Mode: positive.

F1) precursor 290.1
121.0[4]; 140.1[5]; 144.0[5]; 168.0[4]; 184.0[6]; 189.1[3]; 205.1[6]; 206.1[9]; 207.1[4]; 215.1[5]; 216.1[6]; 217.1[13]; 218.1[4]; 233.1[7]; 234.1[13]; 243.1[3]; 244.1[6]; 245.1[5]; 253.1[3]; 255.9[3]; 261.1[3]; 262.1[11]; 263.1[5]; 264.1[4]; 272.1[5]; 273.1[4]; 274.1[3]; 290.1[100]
Tentative composition C18H12NO3+. Retention time: 3.2 min.

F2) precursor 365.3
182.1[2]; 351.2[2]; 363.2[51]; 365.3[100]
Composition C20H38NaO4+; not identified further. Another ion of the same compound would help confirm this. Retention time: 6.0 min.

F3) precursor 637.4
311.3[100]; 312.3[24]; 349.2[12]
Tentative composition C33H66O9P+. Retention time: 7.1 min.

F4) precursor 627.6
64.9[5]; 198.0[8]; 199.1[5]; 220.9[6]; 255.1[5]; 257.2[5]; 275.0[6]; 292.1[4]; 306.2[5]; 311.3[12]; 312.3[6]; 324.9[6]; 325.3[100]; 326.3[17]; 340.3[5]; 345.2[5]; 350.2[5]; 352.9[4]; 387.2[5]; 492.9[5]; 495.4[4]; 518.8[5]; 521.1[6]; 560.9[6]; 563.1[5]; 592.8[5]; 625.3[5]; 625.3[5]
Tentative composition C38H75O6+. (p = 0.59). Retention time: 7.5 min.

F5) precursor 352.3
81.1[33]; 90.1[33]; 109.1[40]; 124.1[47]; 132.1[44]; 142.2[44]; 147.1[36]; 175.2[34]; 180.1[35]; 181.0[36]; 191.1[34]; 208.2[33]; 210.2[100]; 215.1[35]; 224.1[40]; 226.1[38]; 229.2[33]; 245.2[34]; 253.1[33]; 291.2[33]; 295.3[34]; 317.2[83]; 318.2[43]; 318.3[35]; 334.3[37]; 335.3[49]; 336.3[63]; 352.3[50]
Composition C22H42NO2+; not identified further. This scan alone may not settle the call. Retention time: 7.6 min.

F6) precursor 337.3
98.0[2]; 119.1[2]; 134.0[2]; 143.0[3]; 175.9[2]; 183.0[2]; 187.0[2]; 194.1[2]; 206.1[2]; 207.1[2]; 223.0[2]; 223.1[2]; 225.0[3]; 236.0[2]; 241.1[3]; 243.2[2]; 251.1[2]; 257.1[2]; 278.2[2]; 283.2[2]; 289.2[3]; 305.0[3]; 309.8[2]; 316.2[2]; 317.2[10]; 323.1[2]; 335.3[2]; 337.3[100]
Tentative composition C21H37O3+. This scan alone may not settle the call. Retention time: 7.7 min.

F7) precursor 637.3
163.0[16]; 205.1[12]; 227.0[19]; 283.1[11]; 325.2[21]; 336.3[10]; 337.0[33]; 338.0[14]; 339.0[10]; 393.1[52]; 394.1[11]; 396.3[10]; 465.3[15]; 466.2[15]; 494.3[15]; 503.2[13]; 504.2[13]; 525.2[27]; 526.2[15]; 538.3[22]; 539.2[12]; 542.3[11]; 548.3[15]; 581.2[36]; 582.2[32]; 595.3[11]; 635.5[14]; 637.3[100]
Likely formula C33H50O8P2 ([M+H]+, ion C33H51O8P2+). This scan alone may not settle the call. (p = 0.71). Retention time: 8.6 min.
Ranked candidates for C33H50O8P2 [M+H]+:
CC(C)(C)c1ccc(OP2(=O)OCC3(CO2)COP(=O)(Oc2ccc(C(C)(C)C)cc2C(C)(C)C)OC3)c(C(C)(C)C)c1 (30%)
other (70%)

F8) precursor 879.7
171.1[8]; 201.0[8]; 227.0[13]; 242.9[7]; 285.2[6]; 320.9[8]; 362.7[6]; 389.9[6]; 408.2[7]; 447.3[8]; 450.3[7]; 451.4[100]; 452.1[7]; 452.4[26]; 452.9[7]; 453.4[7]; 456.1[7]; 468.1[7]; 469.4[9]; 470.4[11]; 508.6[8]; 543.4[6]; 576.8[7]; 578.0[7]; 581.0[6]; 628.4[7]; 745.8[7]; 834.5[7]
Tentative composition C58H96NaO4+. This scan alone may not settle the call. (p = 0.85). Retention time: 10.4 min.

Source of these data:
Species: Cyanobacteria
MS platform: maXis
Preparation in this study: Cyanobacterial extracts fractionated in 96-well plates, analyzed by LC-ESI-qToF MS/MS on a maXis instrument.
Method: LC-ESI-qToF MS/MS, maXis
Project: Cyanobacteria
